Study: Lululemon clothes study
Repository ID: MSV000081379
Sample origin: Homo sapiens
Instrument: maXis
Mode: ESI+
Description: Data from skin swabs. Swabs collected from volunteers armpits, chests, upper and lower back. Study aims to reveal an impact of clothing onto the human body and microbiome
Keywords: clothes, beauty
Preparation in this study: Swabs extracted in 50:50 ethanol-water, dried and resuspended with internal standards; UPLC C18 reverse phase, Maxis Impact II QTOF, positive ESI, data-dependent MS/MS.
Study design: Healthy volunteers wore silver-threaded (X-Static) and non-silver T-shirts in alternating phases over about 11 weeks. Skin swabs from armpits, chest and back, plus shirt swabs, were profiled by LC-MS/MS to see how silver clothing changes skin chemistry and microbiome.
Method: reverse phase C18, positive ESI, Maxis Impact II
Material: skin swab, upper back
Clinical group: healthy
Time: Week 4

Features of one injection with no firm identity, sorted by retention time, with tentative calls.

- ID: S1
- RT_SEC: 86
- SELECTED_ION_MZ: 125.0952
83.0867, 181 <C6H11+ loss of C2H2O> | 91.0524, 159 <C7H7+ loss of CH6O> | 107.0003, 148 | 107.0683, 176 | 107.0861, 247 <C8H11+ loss of H2O> |
108.9579, 104 | 125.0949, 1000 <C8H13O+ precursor>
$$$$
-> Ion formula probably C8H13O+. (p = 0.73).
Candidates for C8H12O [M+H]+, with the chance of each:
3-methyl-4-methylidenehex-5-en-2-one, C=CC(=C)C(C)C(C)=O (0.20)
3-prop-1-en-2-ylpent-3-en-2-one, C=C(C)C(=CC)C(C)=O (0.05)
1-(3-methylcyclopent-3-en-1-yl)ethanone, CC(=O)C1CC=C(C)C1 (0.04)
something else (0.71)

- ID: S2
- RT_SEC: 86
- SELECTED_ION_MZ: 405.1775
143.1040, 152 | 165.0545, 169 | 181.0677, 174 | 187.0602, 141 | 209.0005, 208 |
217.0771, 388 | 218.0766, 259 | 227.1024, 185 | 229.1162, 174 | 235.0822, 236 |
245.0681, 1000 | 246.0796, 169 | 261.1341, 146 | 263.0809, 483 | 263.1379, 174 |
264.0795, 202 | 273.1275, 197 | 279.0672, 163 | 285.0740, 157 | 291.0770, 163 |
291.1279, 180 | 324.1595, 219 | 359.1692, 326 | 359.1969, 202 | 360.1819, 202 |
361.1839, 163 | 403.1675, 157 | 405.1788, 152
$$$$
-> Formula candidates: C19H25N4O6+ (score 0.22, explains 91%). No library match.

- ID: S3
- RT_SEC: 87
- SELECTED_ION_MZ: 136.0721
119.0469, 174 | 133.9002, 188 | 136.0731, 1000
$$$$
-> Ion formula probably C6H11NNaO+. This scan alone may not settle the call.

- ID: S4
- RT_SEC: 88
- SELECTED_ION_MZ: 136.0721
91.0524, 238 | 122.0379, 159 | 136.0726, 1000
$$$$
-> Ion formula probably C6H11NNaO+. This scan alone may not settle the call. (p = 0.86)

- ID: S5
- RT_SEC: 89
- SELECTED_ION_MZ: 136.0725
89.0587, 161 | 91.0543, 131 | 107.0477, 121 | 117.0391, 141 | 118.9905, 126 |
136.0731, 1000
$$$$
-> Ion formula probably C3H10N3O3+. This scan alone may not settle the call.

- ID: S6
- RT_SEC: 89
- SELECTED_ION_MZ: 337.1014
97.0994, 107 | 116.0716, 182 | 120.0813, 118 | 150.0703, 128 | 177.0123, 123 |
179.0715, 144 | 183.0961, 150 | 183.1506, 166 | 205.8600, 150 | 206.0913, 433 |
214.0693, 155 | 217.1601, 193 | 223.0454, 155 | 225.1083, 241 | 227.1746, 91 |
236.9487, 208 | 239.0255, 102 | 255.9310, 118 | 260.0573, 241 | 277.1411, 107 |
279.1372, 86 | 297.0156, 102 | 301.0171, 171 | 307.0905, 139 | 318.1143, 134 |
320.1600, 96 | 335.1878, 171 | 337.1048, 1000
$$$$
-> Neutral losses: CH2O to 307.0905. Fragments with one fitting formula: 120.0813 C8H10N+, 116.0716 C5H10NO2+, 97.0994 C7H13+. Possible markers: 120.0813 (phenylalanine immonium). No confident formula. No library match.

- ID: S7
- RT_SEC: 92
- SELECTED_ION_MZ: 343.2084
105.0319, 57 | 136.0775, 50 | 163.0701, 30 | 164.0787, 59 | 181.0823, 170 <C8H14NaO3+ loss of C8H18O3> |
182.0915, 66 | 183.0989, 1000 <C8H16NaO3+ loss of C8H16O3> | 183.1479, 66 | 184.1033, 226 | 213.0565, 41 |
229.1449, 39 | 231.0965, 34 | 231.1176, 36 | 233.0806, 43 | 233.1688, 88 |
240.0734, 45 | 246.1468, 36 | 260.1247, 43 | 273.1013, 39 | 297.0362, 34 |
307.0381, 30 | 309.1949, 88 | 310.1376, 45 | 324.0629, 57 | 337.0973, 34 |
343.2089, 30 <C16H32NaO6+ precursor>
$$$$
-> The ion is C16H32NaO6+. This scan alone may not settle the call. (p = 0.94)

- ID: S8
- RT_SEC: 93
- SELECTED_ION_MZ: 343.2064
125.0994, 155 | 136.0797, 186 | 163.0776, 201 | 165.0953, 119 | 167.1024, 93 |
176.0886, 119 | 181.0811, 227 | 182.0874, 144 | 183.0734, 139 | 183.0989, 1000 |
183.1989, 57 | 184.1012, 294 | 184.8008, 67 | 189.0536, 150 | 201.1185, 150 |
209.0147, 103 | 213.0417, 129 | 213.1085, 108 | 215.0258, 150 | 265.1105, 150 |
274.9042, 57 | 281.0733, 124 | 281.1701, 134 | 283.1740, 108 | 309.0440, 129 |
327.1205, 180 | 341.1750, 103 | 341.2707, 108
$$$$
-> Ion formula probably C16H32NaO6+. This scan alone may not settle the call. Some main peaks are unassigned, so the spectrum may be mixed.

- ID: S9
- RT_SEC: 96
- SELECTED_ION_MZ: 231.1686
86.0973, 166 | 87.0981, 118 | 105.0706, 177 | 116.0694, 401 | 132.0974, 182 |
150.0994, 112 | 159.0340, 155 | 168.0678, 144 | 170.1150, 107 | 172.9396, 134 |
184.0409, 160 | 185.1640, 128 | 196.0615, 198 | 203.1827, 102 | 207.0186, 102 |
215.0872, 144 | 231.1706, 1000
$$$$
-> Ion formula probably C11H23N2O3+. This scan alone may not settle the call.

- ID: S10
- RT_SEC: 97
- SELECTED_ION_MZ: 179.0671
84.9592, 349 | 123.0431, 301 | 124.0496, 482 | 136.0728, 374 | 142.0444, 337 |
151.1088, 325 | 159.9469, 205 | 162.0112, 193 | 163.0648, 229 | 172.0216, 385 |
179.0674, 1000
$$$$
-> Ion formula probably C8H12NaO3+. This ion alone may not settle the call.

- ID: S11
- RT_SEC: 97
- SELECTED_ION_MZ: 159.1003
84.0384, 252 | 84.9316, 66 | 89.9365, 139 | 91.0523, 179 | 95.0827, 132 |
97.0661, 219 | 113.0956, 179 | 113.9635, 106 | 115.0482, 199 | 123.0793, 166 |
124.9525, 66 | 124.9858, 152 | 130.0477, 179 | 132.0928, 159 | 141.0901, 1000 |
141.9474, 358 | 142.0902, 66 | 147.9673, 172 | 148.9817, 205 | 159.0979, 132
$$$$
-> Ion formula probably C8H15O3+. Some main peaks are unassigned, so the spectrum may be mixed.

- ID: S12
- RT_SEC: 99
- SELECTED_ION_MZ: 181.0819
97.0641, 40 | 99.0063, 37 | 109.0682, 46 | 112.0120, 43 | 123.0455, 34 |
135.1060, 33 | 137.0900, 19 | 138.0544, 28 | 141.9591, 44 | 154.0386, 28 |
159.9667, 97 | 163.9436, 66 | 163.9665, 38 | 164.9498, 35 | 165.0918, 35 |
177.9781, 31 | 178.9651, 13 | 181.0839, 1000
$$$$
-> Ion formula probably C8H14NaO3+. This ion alone may not settle the call.

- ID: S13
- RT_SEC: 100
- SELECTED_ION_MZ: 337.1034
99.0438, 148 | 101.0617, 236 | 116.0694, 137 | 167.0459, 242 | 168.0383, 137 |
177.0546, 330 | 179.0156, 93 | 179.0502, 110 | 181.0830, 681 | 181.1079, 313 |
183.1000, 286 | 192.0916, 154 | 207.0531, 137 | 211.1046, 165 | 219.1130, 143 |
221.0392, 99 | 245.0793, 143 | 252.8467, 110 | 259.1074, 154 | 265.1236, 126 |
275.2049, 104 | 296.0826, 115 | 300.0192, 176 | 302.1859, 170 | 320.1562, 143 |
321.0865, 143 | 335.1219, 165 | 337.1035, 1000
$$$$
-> Ion formula probably C18H18NaO5+. This ion alone may not settle the call.

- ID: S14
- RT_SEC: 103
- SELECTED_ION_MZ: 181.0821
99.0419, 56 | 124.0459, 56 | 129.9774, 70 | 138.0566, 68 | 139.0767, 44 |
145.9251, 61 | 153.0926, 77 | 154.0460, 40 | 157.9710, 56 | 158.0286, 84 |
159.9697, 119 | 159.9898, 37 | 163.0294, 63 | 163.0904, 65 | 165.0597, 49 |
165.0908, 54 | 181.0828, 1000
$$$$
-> Ion formula probably C8H14NaO3+. This ion alone may not settle the call.

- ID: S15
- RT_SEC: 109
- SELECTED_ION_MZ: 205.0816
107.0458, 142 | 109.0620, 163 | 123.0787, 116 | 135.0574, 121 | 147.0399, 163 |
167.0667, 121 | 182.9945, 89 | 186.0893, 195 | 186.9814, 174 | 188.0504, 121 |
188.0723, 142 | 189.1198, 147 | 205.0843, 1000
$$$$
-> Ion formula probably C10H14NaO3+. This ion alone may not settle the call.

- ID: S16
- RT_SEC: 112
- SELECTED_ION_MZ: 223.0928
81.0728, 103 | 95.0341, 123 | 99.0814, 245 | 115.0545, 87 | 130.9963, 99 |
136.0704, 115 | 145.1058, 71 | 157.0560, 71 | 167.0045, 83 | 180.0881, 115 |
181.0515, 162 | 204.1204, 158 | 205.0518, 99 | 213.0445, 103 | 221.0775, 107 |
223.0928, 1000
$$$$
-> Ion formula probably C10H16NaO4+. This ion alone may not settle the call.

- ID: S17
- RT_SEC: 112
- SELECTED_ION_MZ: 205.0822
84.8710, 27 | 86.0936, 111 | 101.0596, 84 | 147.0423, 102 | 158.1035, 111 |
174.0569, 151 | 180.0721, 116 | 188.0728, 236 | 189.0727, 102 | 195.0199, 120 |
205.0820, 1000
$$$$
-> The ion is C10H14NaO3+. This ion alone may not settle the call.

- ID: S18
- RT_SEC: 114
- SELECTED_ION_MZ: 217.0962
99.0314, 52 | 103.0534, 56 <C8H7+ loss of C4H6N2O2> | 111.0445, 58 <C6H7O2+ loss of C6H6N2> | 112.9730, 54 | 115.0376, 48 |
120.0748, 48 | 121.0741, 62 | 125.0928, 90 | 131.0991, 56 | 132.0802, 48 <C9H10N+ loss of C3H3NO2> |
135.0791, 56 <C9H11O+ loss of C3H2N2O> | 137.0596, 54 <C8H9O2+ loss of C4H4N2> | 139.0744, 52 <C8H11O2+ loss of C4H2N2> | 143.0741, 56 | 144.0807, 1000 <C10H10N+ loss of C2H3NO2> |
144.1132, 96 | 144.1743, 50 | 145.0830, 81 | 174.9727, 52 | 180.0082, 69 |
181.0856, 65 | 183.1006, 169 | 184.1059, 58 | 188.0729, 56 <C11H10NO2+ loss of CH3N> | 200.0470, 67 |
208.0056, 52 | 215.0318, 58 | 217.0978, 500 <C12H13N2O2+ precursor>
$$$$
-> Ion formula probably C12H13N2O2+. Likely class: Indoles and derivatives. (p = 0.87)

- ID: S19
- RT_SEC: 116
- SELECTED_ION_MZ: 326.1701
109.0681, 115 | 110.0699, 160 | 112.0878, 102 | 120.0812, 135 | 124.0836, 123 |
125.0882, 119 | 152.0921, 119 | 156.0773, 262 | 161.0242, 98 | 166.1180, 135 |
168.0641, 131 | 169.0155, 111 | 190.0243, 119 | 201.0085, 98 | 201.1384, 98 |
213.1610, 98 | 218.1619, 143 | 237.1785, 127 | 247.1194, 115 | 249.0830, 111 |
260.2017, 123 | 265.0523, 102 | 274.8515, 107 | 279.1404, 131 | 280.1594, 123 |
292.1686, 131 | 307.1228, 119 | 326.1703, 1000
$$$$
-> Ion formula probably C15H24N3O5+. This scan alone may not settle the call.
